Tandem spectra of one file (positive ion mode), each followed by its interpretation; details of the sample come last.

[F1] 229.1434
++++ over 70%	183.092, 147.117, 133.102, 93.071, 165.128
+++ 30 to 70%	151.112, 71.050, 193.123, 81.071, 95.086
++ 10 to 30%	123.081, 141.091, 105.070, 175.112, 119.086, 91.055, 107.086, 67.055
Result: Neutral losses: 2 H2O to 193.123, 3 H2O to 175.112, CH2O2 + H2O to 165.128. Fragments with one fitting formula: 107.086 C8H11+, 95.086 C7H11+, 93.071 C7H9+, 81.071 C6H9+, 71.050 C4H7O+, 67.055 C5H7+. No confident formula. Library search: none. Elutes at 9.5 min.

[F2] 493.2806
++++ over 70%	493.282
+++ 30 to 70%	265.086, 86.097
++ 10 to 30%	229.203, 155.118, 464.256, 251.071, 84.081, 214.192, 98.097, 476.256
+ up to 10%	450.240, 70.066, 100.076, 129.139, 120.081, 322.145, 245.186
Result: Tentative composition C28H37N4O4+. Elutes at 9.5 min.
Chance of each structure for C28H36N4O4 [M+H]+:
O=C1C2c3cc(ccc3OC2c2ccc(O)cc2)C2CC(O)=NCCCN1CCCCNCCCN2, p=0.21
other, p=0.79
Assigned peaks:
70.066: C4H8N+
84.081: C5H10N+
86.097: C5H12N+
98.097: C6H12N+
100.076: C5H10NO+
120.081: C8H10N+
129.139: C7H17N2+
155.118: C8H15N2O+
214.192: C11H24N3O+
229.203: C11H25N4O+
245.186: C12H25N2O3+
251.071: C16H11O3+
265.086: C17H13O3+
322.145: C20H20NO3+
450.240: C26H32N3O4+ loss of C2H5N
464.256: C27H34N3O4+ loss of CH3N
476.256: C28H34N3O4+ loss of NH3
493.282: C28H37N4O4+ (precursor)

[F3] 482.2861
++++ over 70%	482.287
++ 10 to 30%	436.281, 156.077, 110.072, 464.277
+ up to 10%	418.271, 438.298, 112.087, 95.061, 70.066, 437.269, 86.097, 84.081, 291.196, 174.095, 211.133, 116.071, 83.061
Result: C24H40N3O7+; most likely C24H39N3O7 as [M+H]+. No structure assigned. Likely class: Carboxylic acids and derivatives. Elutes at 9.6 min.
Assigned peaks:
70.066: C4H8N+
83.061: C4H7N2+
84.081: C5H10N+
86.097: C5H12N+
95.061: C5H7N2+
110.072: C5H8N3+
112.087: C5H10N3+
116.071: C5H10NO2+
156.077: C6H10N3O2+
211.133: C12H19O3+
291.196: C18H27O3+
418.271: C23H36N3O4+ loss of CH2O2 + H2O
436.281: C23H38N3O5+ loss of CH2O2
437.269: C23H37N2O6+ loss of CH3NO
438.298: C23H40N3O5+ loss of CO2
464.277: C24H38N3O6+ loss of H2O
482.287: C24H40N3O7+ (precursor)

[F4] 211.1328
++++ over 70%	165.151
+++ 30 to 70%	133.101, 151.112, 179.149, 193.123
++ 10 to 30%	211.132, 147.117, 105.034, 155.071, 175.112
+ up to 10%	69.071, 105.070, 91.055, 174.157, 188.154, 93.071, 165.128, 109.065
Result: C12H19O3+; most likely C12H18O3 as [M+H]+. No structure assigned. Elutes at 9.7 min.
Chance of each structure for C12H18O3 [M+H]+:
Jasmonic acid, CCC=CCC1C(=O)CCC1CC(=O)O, p=0.21
other, p=0.79
Assigned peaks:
69.071: C5H9+
91.055: C7H7+
93.071: C7H9+
105.034: C7H5O+
105.070: C8H9+
109.065: C7H9O+
133.101: C10H13+ loss of C2H6O3
147.117: C11H15+ loss of CH2O2 + H2O
151.112: C10H15O+ loss of C2H4O2
155.071: C8H11O3+ loss of C4H8
165.128: C11H17O+ loss of CH2O2
175.112: C12H15O+ loss of 2 H2O
193.123: C12H17O2+ loss of H2O
211.132: C12H19O3+ (precursor)

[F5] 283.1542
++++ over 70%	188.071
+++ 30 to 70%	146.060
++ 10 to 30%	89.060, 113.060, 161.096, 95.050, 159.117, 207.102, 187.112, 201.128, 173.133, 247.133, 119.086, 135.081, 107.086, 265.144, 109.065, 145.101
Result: C15H23O5+; most likely C15H22O5 as [M+H]+. No structure assigned. Elutes at 9.7 min.
Chance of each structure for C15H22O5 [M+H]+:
artemisinin, CC1CCC2C(C)C(=O)OC3OC4(C)CCC1C32OO4, p=0.16
CC(C=CC1(O)C2(C)COC1(C)CC(O)C2)=CC(=O)O, p=0.08
other, p=0.76
Assigned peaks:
89.060: C4H9O2+
95.050: C6H7O+
107.086: C8H11+
109.065: C7H9O+
113.060: C6H9O2+
119.086: C9H11+
135.081: C9H11O+
145.101: C11H13+
159.117: C12H15+
161.096: C11H13O+
173.133: C13H17+
187.112: C13H15O+ loss of C2H8O4
201.128: C14H17O+ loss of CH6O4
207.102: C12H15O3+ loss of C3H8O2
247.133: C15H19O3+ loss of 2 H2O
265.144: C15H21O4+ loss of H2O

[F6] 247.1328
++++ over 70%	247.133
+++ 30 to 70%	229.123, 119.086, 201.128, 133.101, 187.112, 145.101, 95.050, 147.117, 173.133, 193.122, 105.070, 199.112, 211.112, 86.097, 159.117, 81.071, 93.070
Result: Neutral losses: H2O to 229.123, CH2O2 to 201.128, C2H4O2 to 187.112, C2H2O3 to 173.133. Fragments with one fitting formula: 173.133 C13H17+, 159.117 C12H15+, 147.117 C11H15+, 145.101 C11H13+, 133.101 C10H13+, 119.086 C9H11+, 105.070 C8H9+, 95.050 C6H7O+, 93.070 C7H9+, 86.097 C5H12N+, 81.071 C6H9+. No confident formula. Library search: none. Elutes at 9.7 min.

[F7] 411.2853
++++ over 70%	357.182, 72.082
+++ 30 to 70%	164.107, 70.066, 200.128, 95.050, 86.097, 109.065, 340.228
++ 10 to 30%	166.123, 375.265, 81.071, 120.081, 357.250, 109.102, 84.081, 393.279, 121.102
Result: Tentative composition C22H39N2O5+. This scan alone may not settle the call. Elutes at 9.8 min.
Assigned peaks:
70.066: C4H8N+
72.082: C4H10N+
81.071: C6H9+
84.081: C5H10N+
86.097: C5H12N+
95.050: C6H7O+
109.065: C7H9O+
109.102: C8H13+
120.081: C8H10N+
121.102: C9H13+
164.107: C10H14NO+
166.123: C10H16NO+
200.128: C10H18NO3+
340.228: C22H30NO2+ loss of H9NO3
375.265: C22H35N2O3+ loss of 2 H2O
393.279: C22H37N2O4+ loss of H2O

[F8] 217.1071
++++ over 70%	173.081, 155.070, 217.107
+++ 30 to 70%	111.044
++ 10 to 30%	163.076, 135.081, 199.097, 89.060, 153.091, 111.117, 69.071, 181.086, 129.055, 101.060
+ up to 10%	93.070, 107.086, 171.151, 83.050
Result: Tentative composition C10H17O5+. Elutes at 9.8 min.
Assigned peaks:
69.071: C5H9+
83.050: C5H7O+
89.060: C4H9O2+
93.070: C7H9+
101.060: C5H9O2+
107.086: C8H11+
111.044: C6H7O2+
111.117: C8H15+
129.055: C6H9O3+ loss of C4H8O2
135.081: C9H11O+ loss of CH6O4
153.091: C9H13O2+ loss of CH2O2 + H2O
155.070: C8H11O3+ loss of C2H6O2
163.076: C10H11O2+ loss of 3 H2O
173.081: C8H13O4+ loss of C2H4O
181.086: C10H13O3+ loss of 2 H2O
199.097: C10H15O4+ loss of H2O
217.107: C10H17O5+ (precursor)

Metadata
Organism: Mus musculus
Acquired on: Q-Exactive
Preparation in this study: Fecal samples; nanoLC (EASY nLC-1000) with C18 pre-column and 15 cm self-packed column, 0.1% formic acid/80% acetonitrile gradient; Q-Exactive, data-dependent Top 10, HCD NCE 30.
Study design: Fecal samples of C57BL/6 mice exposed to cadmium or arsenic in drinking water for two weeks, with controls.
Time: 2 weeks exposure
Method: nanoLC Q-Exactive positive DDA
Strain: C57BL/6
Medium: drinking water
Material: feces
Title: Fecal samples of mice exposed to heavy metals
